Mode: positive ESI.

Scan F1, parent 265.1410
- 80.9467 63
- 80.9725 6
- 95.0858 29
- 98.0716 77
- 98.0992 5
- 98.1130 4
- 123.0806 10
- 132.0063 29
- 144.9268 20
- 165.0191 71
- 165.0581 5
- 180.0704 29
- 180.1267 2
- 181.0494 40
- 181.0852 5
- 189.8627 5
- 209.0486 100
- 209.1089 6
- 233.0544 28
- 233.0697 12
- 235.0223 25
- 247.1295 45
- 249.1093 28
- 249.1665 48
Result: Mass differences fit H2O to 247.1295. Fragments with one fitting formula: 123.0806 C8H11O+, 95.0858 C7H11+. No confident formula. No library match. Elutes at 13.5 min.

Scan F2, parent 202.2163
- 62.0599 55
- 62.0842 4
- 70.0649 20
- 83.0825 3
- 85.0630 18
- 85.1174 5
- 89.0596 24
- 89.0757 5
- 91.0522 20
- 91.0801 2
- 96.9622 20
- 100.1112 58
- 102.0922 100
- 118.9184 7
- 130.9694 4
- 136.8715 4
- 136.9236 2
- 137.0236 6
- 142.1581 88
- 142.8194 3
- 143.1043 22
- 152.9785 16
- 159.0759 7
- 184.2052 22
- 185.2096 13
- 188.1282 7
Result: Ion C12H28NO+, likely [M+H]+ of C12H27NO; structure open. Elutes at 13.2 min.
Peak assignments: 184.2052 = C12H26N+ (H2O lost); 142.1581 = C9H20N+ (C3H8O lost); 102.0922 = C5H12NO+; 100.1112 = C6H14N+; 70.0649 = C4H8N+; 62.0599 = C2H8NO+

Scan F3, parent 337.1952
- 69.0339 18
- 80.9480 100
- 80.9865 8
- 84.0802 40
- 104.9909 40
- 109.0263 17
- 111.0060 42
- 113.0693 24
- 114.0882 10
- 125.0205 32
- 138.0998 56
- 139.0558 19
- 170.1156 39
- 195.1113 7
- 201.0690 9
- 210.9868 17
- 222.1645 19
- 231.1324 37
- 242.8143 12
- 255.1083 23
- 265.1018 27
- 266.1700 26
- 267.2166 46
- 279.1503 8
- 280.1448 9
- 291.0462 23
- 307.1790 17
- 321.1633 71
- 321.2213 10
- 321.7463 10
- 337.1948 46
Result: Fragments with one fitting formula: 84.0802 C5H10N+, 69.0339 C4H5O+. Often a marker: 84.0802 (lysine or pipecolate immonium); isomers are possible. No confident formula. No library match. Elutes at 13.3 min.

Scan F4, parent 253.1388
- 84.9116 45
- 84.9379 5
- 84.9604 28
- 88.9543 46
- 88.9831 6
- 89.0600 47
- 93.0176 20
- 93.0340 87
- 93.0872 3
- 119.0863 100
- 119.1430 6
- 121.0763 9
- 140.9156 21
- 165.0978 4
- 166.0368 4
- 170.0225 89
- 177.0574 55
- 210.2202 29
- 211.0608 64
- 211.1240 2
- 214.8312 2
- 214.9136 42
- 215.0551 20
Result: Fragments with one fitting formula: 121.0763 C7H9N2+, 119.0863 C9H11+, 93.0340 C6H5O+, 89.0600 C4H9O2+. Often a marker: 89.0600 (polyethylene glycol unit); isomers are possible. No confident formula. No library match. Elutes at 13.2 min.

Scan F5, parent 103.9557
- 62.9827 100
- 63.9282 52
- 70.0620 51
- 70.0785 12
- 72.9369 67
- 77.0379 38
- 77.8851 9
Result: Reads as inorganic or metal-containing ion. Elutes at 13.3 min.

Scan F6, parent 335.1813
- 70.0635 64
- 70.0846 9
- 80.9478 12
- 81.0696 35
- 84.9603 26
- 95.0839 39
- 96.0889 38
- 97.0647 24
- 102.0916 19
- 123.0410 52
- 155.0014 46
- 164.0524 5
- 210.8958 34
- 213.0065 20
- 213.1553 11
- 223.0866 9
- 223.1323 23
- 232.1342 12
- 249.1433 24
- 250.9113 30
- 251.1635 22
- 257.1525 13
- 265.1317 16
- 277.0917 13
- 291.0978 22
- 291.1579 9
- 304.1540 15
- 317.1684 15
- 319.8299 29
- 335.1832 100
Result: Fragments with one fitting formula: 102.0916 C5H12NO+, 81.0696 C6H9+. No confident formula. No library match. Elutes at 13.4 min.

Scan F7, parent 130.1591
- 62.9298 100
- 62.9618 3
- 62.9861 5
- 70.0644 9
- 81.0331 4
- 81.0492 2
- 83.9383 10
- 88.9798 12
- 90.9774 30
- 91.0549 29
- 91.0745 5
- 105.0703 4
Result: Tentative composition C8H20N+. Much of the strong signal is not assigned to this ion. Elutes at 13.4 min.

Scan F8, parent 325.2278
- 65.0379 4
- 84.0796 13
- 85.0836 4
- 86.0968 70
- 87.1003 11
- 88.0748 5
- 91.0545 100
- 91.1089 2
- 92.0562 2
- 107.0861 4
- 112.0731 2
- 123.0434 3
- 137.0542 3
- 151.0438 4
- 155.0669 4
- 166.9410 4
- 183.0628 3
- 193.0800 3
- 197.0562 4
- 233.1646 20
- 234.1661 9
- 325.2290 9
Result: Tentative composition C21H29N2O+. The call may need more than this one scan. Elutes at 13.5 min.
Ranked candidates for C21H29N2O [M]+: Denatonium, CC[N+](CC)(CC(=O)Nc1c(C)cccc1C)Cc1ccccc1, p=0.47; none of these, p=0.53
Peak assignments: 325.2290 = precursor; 233.1646 = C14H21N2O+ (C7H8 lost); 91.0545 = C7H7+; 88.0748 = C4H10NO+; 86.0968 = C5H12N+

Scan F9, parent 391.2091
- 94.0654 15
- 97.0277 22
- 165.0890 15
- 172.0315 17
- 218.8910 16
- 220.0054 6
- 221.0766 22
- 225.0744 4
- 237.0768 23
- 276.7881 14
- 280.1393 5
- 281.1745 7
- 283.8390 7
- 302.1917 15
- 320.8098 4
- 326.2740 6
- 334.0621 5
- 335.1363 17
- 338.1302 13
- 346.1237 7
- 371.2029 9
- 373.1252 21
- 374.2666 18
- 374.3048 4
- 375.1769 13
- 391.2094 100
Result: Tentative composition C20H32NaO6+. Elutes at 13.2 min.

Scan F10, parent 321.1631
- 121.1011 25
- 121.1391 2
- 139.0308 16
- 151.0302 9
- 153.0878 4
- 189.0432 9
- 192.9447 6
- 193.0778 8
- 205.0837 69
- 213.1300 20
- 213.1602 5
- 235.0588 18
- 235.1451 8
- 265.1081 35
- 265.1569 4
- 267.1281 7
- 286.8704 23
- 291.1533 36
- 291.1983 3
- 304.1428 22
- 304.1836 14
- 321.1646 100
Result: Mass differences fit CH2O to 291.1533. Fragments with one fitting formula: 121.1011 C9H13+. No confident formula. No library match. Elutes at 13.3 min.

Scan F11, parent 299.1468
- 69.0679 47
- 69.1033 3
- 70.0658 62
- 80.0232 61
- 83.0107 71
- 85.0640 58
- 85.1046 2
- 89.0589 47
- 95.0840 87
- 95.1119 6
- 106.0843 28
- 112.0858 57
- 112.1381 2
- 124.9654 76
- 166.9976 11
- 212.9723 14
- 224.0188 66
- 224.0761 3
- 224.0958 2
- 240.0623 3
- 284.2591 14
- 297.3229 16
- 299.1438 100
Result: Fragments with one fitting formula: 89.0589 C4H9O2+, 70.0658 C4H8N+. Often a marker: 89.0589 (polyethylene glycol unit), 70.0658 (proline immonium); isomers are possible. No confident formula. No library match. Elutes at 13.4 min.

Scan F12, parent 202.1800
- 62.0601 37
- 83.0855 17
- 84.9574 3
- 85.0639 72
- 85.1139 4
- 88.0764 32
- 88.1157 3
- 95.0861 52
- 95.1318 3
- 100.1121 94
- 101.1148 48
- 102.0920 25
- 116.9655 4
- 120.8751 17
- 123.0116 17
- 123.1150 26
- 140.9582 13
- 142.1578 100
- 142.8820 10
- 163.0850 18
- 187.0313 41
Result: Composition C11H24NO2+; not identified further. Elutes at 13.3 min.
Ranked candidates for C11H23NO2 [M+H]+: 4-Hydroxy-1-(2-hydroxyethyl)-2,2,6,6-tetramethylpiperidine, CC1(C)CC(O)CC(C)(C)N1CCO, p=0.12; none of these, p=0.88
Peak assignments: 102.0920 = C5H12NO+; 100.1121 = C6H14N+; 95.0861 = C7H11+; 88.0764 = C4H10NO+; 85.0639 = C5H9O+; 83.0855 = C6H11+; 62.0601 = C2H8NO+

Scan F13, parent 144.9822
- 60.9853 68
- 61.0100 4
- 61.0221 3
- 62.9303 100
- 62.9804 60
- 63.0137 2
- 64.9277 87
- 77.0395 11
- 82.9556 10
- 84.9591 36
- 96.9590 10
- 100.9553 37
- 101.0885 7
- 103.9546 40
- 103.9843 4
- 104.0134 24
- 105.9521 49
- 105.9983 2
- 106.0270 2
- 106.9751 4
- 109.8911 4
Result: Reads as inorganic or metal-containing ion. Elutes at 13.3 min.

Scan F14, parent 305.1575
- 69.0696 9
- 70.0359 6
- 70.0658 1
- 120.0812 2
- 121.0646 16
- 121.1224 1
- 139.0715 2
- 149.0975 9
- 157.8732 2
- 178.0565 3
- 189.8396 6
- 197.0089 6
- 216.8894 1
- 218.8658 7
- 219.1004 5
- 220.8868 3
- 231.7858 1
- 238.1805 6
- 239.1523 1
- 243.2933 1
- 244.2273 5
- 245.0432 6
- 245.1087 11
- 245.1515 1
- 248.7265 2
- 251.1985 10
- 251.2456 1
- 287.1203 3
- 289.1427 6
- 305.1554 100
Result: Fragments with one fitting formula: 120.0812 C8H10N+, 69.0696 C5H9+. Often a marker: 120.0812 (phenylalanine immonium); isomers are possible. No confident formula. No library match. Elutes at 13.4 min.

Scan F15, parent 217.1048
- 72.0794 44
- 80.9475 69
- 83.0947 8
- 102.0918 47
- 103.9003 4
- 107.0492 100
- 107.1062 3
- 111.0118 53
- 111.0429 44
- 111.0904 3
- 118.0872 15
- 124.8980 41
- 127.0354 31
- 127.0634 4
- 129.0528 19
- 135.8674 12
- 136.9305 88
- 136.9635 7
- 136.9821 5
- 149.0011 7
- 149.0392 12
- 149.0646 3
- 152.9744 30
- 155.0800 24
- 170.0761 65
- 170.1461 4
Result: No confident formula. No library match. Elutes at 13.3 min.

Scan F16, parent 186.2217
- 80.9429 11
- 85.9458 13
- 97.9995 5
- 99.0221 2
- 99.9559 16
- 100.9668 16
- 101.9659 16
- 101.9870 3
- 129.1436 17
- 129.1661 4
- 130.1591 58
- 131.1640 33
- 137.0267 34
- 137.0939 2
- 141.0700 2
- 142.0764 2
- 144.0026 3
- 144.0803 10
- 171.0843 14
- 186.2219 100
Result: Composition C12H28N+; not identified further. Much of the strong signal is not assigned to this ion. Elutes at 13.5 min.

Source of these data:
Organism or sample type: Homo sapiens
Acquired on: 6540 Q-TOF LC/MS
This injection: material: MAIT cells (CD161+ TCR Va7.2+), intracellular extract; treatment: IL-12/IL-18 plus anti-CD3/CD28; time: 16 h
Study: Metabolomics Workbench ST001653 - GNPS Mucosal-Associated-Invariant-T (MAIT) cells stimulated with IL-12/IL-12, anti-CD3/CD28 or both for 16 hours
